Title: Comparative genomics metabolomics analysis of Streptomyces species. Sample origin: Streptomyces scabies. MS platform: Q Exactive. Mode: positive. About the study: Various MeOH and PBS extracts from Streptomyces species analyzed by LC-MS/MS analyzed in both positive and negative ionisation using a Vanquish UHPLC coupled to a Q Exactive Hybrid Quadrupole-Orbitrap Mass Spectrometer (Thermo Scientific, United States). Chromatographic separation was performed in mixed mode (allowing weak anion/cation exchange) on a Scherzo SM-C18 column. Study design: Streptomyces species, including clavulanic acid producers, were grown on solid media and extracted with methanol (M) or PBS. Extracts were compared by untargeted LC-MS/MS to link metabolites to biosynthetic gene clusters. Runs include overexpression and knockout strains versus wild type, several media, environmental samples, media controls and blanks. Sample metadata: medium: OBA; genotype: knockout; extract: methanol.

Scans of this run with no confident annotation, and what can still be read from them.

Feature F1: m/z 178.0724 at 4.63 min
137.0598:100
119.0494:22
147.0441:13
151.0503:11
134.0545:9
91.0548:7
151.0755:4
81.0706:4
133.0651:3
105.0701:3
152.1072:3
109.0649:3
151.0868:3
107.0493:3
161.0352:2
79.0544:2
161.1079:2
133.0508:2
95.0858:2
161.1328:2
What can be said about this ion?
Composition C7H8N5O+; not identified further. A better scan would help confirm this.

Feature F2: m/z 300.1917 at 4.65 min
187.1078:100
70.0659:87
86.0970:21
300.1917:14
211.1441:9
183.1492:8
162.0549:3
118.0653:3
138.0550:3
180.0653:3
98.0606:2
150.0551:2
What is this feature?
Ion C14H26N3O4+, likely [M+H]+ of C14H25N3O4; structure open.
Structure candidates for C14H25N3O4 [M+H]+, most likely first: Ile-Pro-Ala, CCC(C)C(N)C(=O)N1CCCC1C(=O)NC(C)C(=O)O, p=16%; Leu-Pro-Ala, CC(C)CC(N)C(=O)N1CCCC1C(=O)NC(C)C(=O)O, p=11%; other, p=73%
Assigned peaks: 70.0659 = C4H8N+; 86.0970 = C5H12N+; 183.1492 = C10H19N2O+; 187.1078 = C8H15N2O3+; 211.1441 = C11H19N2O2+ loss of C3H7NO2; 300.1917 = C14H26N3O4+ precursor

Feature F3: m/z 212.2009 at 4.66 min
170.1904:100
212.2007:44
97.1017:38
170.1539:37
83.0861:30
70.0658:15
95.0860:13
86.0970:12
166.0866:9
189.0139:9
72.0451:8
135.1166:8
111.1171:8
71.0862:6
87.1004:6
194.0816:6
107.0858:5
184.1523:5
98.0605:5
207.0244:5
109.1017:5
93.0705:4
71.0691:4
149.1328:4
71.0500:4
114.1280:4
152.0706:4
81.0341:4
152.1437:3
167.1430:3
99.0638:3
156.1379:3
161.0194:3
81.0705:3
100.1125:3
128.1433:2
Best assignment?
Ion C13H26NO+, likely [M+H]+ of C13H25NO; structure open.
Structure candidates for C13H25NO [M+H]+, most likely first: N-undec-10-enylacetamide, C=CCCCCCCCCCNC(C)=O, p=15%; other, p=85%
Assigned peaks: 70.0658 = C4H8N+; 71.0862 = C5H11+; 72.0451 = C3H6NO+; 83.0861 = C6H11+; 86.0970 = C5H12N+; 93.0705 = C7H9+; 95.0860 = C7H11+; 97.1017 = C7H13+; 98.0605 = C5H8NO+; 107.0858 = C8H11+; 109.1017 = C8H13+; 111.1171 = C8H15+; 135.1166 = C10H15+ loss of C3H11NO; 149.1328 = C11H17+ loss of C2H9NO; 170.1539 = C10H20NO+ loss of C3H6; 170.1904 = C11H24N+ loss of C2H2O; 212.2007 = C13H26NO+ precursor

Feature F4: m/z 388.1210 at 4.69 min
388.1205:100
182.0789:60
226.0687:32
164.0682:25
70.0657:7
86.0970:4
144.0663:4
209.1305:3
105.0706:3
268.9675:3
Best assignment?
Ion C14H23NNaO10+, likely [M+Na]+ of C14H23NO10; structure open.
Assigned peaks: 70.0657 = C4H8N+; 86.0970 = C5H12N+; 105.0706 = C8H9+; 144.0663 = C6H10NO3+; 164.0682 = C7H11NNaO2+; 182.0789 = C7H13NNaO3+; 226.0687 = C8H13NNaO5+; 388.1205 = C14H23NNaO10+ precursor

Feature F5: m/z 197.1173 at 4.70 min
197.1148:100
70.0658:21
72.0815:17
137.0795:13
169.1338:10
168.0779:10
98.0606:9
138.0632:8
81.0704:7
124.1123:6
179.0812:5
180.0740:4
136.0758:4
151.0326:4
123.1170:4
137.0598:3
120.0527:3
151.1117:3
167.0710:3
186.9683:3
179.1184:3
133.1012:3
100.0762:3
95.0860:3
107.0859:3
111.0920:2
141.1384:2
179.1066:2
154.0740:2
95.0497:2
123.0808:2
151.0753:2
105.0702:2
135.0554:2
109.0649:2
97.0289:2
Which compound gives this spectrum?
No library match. No confident formula. Neutral losses: H2O to 179.1066, CH2O2 to 151.1117, CH2O2 + H2O to 133.1012, C2H2O3 to 123.1170. Low-mass fragments fit 167.0710 C9H11O3+, 151.1117 C10H15O+, 136.0758 C8H10NO+, 133.1012 C10H13+, 124.1123 C8H14N+, 123.1170 C9H15+, 123.0808 C8H11O+, 109.0649 C7H9O+, 107.0859 C8H11+, 105.0702 C8H9+, 97.0289 C5H5O2+, 95.0860 C7H11+, 95.0497 C6H7O+, 81.0704 C6H9+. Possible markers: 136.0758 (tyrosine immonium).

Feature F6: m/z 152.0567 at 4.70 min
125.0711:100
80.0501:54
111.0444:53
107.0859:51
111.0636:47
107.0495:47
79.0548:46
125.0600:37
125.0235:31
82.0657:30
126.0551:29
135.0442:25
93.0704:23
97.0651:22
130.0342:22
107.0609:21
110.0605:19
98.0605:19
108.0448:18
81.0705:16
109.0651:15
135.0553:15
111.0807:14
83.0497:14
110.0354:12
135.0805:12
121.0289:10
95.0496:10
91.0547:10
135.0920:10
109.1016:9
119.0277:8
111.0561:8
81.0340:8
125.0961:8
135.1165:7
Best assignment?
Tentative composition C5H6N5O+. Some main peaks are unassigned, so the spectrum may be mixed.

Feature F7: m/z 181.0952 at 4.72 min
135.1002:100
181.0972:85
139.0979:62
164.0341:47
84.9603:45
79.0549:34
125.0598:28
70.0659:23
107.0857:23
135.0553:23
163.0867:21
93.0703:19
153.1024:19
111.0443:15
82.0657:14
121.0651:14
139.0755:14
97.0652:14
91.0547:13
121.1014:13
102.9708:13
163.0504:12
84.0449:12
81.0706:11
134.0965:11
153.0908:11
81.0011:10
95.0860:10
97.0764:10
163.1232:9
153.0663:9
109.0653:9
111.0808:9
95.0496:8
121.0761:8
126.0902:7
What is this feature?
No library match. No confident formula. Low-mass fragments fit 139.0979 C6H11N4+, 134.0965 C9H12N+, 111.0808 C7H11O+, 97.0764 C5H9N2+, 97.0652 C6H9O+, 84.0449 C4H6NO+, 82.0657 C5H8N+.

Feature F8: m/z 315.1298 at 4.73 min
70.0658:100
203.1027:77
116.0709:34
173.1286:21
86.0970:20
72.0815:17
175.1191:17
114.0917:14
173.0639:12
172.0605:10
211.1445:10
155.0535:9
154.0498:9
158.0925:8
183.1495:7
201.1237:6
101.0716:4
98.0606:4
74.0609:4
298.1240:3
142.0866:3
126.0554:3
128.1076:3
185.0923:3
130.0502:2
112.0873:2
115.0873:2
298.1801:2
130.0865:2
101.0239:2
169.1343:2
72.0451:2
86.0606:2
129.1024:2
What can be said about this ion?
Ion C12H19N4O6+, likely [M+H]+ of C12H18N4O6; structure open. A better scan would help confirm this.
Assigned peaks: 70.0658 = C4H8N+; 72.0815 = C4H10N+; 86.0970 = C5H12N+; 114.0917 = C6H12NO+; 116.0709 = C5H10NO2+; 154.0498 = C7H8NO3+; 158.0925 = C6H12N3O2+; 172.0605 = C7H10NO4+; 173.1286 = C8H17N2O2+; 175.1191 = C6H15N4O2+; 183.1495 = C10H19N2O+; 201.1237 = C9H17N2O3+; 203.1027 = C8H15N2O4+; 211.1445 = C11H19N2O2+

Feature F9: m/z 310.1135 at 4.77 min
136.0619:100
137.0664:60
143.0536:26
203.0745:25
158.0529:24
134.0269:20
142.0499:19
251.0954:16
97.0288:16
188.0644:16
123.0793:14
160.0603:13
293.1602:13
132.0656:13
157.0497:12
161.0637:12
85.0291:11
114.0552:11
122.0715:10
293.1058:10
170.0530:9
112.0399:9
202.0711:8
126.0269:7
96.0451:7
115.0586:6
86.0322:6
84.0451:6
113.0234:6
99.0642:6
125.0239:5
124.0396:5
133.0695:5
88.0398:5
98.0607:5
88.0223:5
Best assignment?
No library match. No confident formula. Low-mass fragments fit 157.0497 C7H9O4+, 142.0499 C6H8NO3+, 136.0619 C5H6N5+, 132.0656 C5H10NO3+, 122.0715 C6H8N3+, 114.0552 C5H8NO2+, 113.0234 C5H5O3+, 112.0399 C5H6NO2+, 98.0607 C5H8NO+, 97.0288 C5H5O2+, 88.0398 C3H6NO2+. Possible markers: 136.0619 (protonated adenine).

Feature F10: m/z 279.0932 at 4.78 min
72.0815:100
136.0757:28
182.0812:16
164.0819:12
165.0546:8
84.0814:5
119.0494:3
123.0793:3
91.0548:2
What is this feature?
Tentative composition C18H16OP+. This spectrum alone may not be enough to confirm it. Some main peaks are unassigned, so the spectrum may be mixed.

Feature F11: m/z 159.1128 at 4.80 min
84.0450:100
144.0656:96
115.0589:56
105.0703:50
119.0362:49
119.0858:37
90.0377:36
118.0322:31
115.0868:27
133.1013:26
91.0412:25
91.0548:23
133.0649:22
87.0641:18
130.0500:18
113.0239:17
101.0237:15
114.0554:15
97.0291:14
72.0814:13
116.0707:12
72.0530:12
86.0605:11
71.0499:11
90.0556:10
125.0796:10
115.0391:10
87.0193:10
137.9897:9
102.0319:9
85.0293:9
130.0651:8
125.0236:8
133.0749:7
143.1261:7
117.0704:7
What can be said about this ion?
Tentative composition C7H15N2O2+. Some main peaks are unassigned, so the spectrum may be mixed.

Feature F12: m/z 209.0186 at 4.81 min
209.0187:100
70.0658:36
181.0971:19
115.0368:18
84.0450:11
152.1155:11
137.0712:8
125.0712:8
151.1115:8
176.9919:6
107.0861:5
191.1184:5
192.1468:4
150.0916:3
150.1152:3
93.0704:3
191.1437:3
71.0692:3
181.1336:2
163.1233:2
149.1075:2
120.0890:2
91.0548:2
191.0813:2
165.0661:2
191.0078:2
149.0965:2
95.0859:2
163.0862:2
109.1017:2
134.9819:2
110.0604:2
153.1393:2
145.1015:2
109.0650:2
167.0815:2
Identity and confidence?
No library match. No confident formula. Neutral losses: CH4O to 176.9919. Low-mass fragments fit 84.0450 C4H6NO+. Possible markers: 84.0450 (glutamate or glutamine fragment).

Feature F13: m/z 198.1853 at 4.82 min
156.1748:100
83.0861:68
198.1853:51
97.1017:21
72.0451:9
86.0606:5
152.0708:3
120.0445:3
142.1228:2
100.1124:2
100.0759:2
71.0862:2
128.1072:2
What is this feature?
Ion C12H24NO+, likely [M+H]+ of C12H23NO; structure open.
Assigned peaks: 72.0451 = C3H6NO+; 83.0861 = C6H11+; 86.0606 = C4H8NO+; 97.1017 = C7H13+; 156.1748 = C10H22N+ loss of C2H2O; 198.1853 = C12H24NO+ precursor

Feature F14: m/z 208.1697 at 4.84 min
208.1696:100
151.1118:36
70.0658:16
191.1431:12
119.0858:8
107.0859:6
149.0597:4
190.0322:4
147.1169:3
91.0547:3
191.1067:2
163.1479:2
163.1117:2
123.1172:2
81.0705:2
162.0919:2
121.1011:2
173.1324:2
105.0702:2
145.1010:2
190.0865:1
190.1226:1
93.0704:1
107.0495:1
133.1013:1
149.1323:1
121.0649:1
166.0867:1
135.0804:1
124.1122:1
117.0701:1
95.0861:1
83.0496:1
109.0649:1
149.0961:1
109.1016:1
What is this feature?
Ion C13H22NO+, likely [M+H]+ of C13H21NO; structure open.
Assigned peaks: 70.0658 = C4H8N+; 81.0705 = C6H9+; 91.0547 = C7H7+; 105.0702 = C8H9+; 107.0859 = C8H11+; 119.0858 = C9H11+ loss of C4H11NO; 121.1011 = C9H13+ loss of C4H9NO; 123.1172 = C9H15+ loss of C4H7NO; 145.1010 = C11H13+ loss of C2H9NO; 147.1169 = C11H15+ loss of C2H7NO; 151.1118 = C10H15O+ loss of C3H7N; 163.1117 = C11H15O+ loss of C2H7N; 163.1479 = C12H19+ loss of CH3NO; 173.1324 = C13H17+ loss of H2O + NH3; 191.1431 = C13H19O+ loss of NH3; 208.1696 = C13H22NO+ precursor

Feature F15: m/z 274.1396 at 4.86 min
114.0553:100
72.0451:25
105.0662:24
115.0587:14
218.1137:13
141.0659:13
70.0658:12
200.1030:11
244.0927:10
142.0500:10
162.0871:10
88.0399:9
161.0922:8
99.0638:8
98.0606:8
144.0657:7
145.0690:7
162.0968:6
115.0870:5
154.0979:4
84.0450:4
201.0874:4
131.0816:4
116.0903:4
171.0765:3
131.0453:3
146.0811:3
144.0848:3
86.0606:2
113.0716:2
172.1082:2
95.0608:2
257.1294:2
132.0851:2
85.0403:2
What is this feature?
Tentative composition C11H20N3O5+.
Assigned peaks: 70.0658 = C4H8N+; 72.0451 = C3H6NO+; 84.0450 = C4H6NO+; 88.0399 = C3H6NO2+; 98.0606 = C5H8NO+; 105.0662 = C3H9N2O2+; 114.0553 = C5H8NO2+; 115.0870 = C5H11N2O+; 141.0659 = C6H9N2O2+; 142.0500 = C6H8NO3+; 144.0657 = C6H10NO3+; 154.0979 = C7H12N3O+; 161.0922 = C6H13N2O3+; 162.0871 = C5H12N3O3+; 200.1030 = C8H14N3O3+ loss of C3H6O2; 218.1137 = C8H16N3O4+ loss of C3H4O; 244.0927 = C9H14N3O5+ loss of C2H6

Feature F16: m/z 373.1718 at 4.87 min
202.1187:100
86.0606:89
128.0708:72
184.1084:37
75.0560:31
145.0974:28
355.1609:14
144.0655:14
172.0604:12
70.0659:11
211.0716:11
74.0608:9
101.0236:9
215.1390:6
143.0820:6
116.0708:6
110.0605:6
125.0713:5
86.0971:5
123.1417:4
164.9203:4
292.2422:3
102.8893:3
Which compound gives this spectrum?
Tentative composition C15H25N4O7+.
Assigned peaks: 70.0659 = C4H8N+; 74.0608 = C3H8NO+; 75.0560 = C2H7N2O+; 86.0606 = C4H8NO+; 86.0971 = C5H12N+; 101.0236 = C4H5O3+; 110.0605 = C6H8NO+; 116.0708 = C5H10NO2+; 125.0713 = C6H9N2O+; 128.0708 = C6H10NO2+; 143.0820 = C6H11N2O2+; 144.0655 = C6H10NO3+; 145.0974 = C6H13N2O2+; 172.0604 = C7H10NO4+; 184.1084 = C8H14N3O2+; 202.1187 = C8H16N3O3+; 211.0716 = C9H11N2O4+; 215.1390 = C10H19N2O3+; 355.1609 = C15H23N4O6+ loss of H2O
